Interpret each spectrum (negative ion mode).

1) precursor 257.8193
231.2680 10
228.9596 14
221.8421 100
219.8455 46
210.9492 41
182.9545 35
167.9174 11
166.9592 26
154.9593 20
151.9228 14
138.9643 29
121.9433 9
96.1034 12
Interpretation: Likely inorganic or metal-containing ion. RT 834 s. CE 35.

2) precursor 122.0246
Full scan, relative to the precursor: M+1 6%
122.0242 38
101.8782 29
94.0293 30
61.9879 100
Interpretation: Ion formula probably C6H4NO2-. This scan alone may not settle the call. Some main peaks are unassigned, so the spectrum may be mixed. RT 835 s. CE 35.

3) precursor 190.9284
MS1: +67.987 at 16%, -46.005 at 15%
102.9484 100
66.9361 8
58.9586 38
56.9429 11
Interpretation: Likely inorganic or metal-containing ion. This scan alone may not settle the call. RT 836 s. CE 35.

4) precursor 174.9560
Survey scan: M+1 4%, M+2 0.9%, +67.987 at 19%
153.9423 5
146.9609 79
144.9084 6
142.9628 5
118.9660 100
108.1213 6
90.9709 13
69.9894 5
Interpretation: Probably not a sample metabolite as such: calcium adduct ion, CaC3H3O6-. RT 834 s. CE 35.

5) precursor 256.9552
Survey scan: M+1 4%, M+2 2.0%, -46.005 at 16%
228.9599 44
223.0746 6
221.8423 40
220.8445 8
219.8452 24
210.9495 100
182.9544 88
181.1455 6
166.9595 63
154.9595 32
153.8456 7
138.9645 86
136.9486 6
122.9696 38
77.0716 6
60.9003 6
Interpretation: Likely inorganic or metal-containing ion. RT 834 s. CE 35.

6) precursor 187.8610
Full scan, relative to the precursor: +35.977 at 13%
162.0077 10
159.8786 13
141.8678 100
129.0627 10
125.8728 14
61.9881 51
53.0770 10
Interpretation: Likely inorganic or metal-containing ion. This scan alone may not settle the call. RT 834 s. CE 35.

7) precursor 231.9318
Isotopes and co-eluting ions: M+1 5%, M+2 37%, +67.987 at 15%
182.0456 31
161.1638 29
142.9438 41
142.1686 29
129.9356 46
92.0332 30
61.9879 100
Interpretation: Likely inorganic or metal-containing ion. This scan alone may not settle the call. RT 836 s. CE 35.

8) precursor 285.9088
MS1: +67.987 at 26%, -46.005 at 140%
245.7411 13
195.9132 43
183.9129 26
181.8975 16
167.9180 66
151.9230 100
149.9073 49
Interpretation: Likely inorganic or metal-containing ion. RT 833 s. CE 35.

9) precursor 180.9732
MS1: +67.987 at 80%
136.9830 52 C2HF3NaO2-
112.9853 100 C2F3O2-
92.9935 71
92.9196 16
Interpretation: Ion formula probably C3HF3NaO4-. This ion alone may not settle the call. RT 836 s. CE 35.

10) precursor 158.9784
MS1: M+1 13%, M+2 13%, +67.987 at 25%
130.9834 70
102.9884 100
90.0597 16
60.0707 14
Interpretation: Probably not a sample metabolite as such: magnesium adduct ion, MgC3H3O6-. This scan alone may not settle the call. RT 834 s. CE 35.

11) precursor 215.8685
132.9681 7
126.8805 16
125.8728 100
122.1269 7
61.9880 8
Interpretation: Likely inorganic or metal-containing ion. This scan alone may not settle the call. RT 833 s. CE 35.

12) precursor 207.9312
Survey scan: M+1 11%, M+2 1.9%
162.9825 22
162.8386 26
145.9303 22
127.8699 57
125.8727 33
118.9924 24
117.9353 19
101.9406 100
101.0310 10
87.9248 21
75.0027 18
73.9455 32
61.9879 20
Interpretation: Likely inorganic or metal-containing ion. RT 836 s. CE 35.

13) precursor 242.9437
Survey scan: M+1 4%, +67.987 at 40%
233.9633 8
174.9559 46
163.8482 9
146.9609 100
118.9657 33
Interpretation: Likely inorganic or metal-containing ion. This scan alone may not settle the call. RT 834 s. CE 35.

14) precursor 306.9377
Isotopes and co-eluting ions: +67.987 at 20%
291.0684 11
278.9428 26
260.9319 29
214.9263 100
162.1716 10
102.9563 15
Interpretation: Likely inorganic or metal-containing ion. RT 836 s. CE 35.

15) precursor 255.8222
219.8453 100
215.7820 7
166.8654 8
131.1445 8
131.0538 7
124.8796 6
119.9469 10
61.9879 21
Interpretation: Likely inorganic or metal-containing ion. This scan alone may not settle the call. RT 836 s. CE 35.

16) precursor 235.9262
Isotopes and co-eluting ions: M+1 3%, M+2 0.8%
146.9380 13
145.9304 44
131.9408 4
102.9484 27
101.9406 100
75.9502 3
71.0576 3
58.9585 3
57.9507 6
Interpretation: Likely inorganic or metal-containing ion. RT 836 s. CE 35.

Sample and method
Organism: Vibrio cholerae
Acquired on: Thermo Fusion Orbitrap
Material: bacterial cells
Method: rp neg
Strain: N16961 background
This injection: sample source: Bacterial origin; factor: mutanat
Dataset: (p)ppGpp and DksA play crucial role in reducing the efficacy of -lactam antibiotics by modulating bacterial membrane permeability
